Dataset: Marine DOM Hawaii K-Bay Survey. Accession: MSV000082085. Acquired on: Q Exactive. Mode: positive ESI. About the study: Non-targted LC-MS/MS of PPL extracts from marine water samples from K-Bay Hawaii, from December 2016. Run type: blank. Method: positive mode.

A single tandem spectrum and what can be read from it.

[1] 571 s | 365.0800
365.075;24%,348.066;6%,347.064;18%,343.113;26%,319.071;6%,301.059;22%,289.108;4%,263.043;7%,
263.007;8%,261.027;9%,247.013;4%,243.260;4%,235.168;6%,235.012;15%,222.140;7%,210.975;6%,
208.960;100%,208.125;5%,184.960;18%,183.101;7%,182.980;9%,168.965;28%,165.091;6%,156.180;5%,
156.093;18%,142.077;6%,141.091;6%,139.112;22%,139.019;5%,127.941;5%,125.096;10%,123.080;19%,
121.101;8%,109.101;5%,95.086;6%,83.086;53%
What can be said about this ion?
Small ions: 141.091 C8H13O2+, 121.101 C9H13+, 109.101 C8H13+, 95.086 C7H11+, 83.086 C6H11+. Formula: undetermined. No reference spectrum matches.
